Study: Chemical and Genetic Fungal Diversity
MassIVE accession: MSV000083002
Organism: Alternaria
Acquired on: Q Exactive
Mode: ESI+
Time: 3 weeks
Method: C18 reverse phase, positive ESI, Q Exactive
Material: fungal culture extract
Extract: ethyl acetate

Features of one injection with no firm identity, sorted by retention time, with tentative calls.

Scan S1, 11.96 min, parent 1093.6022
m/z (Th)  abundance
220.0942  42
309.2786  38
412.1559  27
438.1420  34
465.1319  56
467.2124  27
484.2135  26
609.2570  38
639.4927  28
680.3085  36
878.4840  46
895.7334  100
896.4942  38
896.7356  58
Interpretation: Formula: undetermined. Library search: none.

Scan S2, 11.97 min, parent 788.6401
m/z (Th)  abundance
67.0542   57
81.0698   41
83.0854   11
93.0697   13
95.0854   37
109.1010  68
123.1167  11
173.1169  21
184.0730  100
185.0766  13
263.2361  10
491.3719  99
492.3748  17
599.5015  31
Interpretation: Low-mass fragments fit 173.1169 C9H17O3+, 123.1167 C9H15+, 109.1010 C8H13+, 95.0854 C7H11+, 93.0697 C7H9+, 83.0854 C6H11+, 81.0698 C6H9+, 67.0542 C5H7+. Formula: undetermined. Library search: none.

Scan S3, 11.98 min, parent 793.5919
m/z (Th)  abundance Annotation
67.0542   16        C5H7+
69.0699   5         C5H9+
81.0698   16        C6H9+
83.0855   5         C6H11+
85.0760   6
93.0699   5         C7H9+
95.0855   14        C7H11+
109.1012  14        C8H13+
195.0027  10
195.0989  19        C9H16NaO3+
491.3754  6
513.3541  30        C30H50NaO5+
621.4875  8         C41H65O4+
793.5939  100       C48H82NaO7+ precursor
Interpretation: Best ion formula, uncertain: C48H82NaO7+.

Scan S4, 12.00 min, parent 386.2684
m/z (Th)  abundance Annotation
95.0854   6         C7H11+
170.1172  45        C9H16NO2+
173.1322  30        C13H17+
175.1478  10        C13H19+
182.1173  6         C10H16NO2+
191.1792  15        C14H23+
196.0965  9         C10H14NO3+
196.1329  25        C11H18NO2+
199.1479  9         C15H19+
214.1070  100
215.1104  6
368.2575  52        C24H34NO2+
369.2609  9
386.2679  78        C24H36NO3+ precursor
Interpretation: Likely formula C24H35NO3 ([M+H]+, ion C24H36NO3+). Estimated probability 0.92.

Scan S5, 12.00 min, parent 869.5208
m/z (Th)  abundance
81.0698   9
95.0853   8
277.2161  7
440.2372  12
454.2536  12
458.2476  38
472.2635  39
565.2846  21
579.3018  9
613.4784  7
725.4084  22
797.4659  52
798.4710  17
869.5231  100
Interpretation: Low-mass fragments fit 95.0853 C7H11+, 81.0698 C6H9+. Formula: undetermined. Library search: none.

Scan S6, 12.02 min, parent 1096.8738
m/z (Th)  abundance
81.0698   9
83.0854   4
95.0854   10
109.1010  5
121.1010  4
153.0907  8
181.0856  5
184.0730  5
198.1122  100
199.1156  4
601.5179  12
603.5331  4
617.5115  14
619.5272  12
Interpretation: Low-mass fragments fit 109.1010 C8H13+, 95.0854 C7H11+, 81.0698 C6H9+. Formula: undetermined. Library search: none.

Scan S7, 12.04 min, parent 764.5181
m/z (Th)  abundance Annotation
81.0698   21        C6H9+
95.0854   20        C7H11+
120.9659  100
164.0080  30        C2H8NNaO4P+
184.0731  50
185.0765  14
337.2728  25        C21H37O3+
339.2884  31        C21H39O3+
426.2370  32        C20H38NNaO5P+
428.2527  17        C20H40NNaO5P+
457.2314  45        C21H39NaO7P+
459.2470  68        C21H41NaO7P+
575.5018  29
764.5139  15        C41H76NNaO8P+ precursor
Interpretation: Best ion formula, uncertain: C41H76NNaO8P+. Estimated probability 0.78.

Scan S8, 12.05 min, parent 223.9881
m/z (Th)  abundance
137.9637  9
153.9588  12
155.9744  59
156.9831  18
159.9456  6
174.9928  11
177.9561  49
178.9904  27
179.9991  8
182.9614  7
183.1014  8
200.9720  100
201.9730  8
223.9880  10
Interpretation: Likely inorganic or metal-containing ion. Estimated probability 0.80.
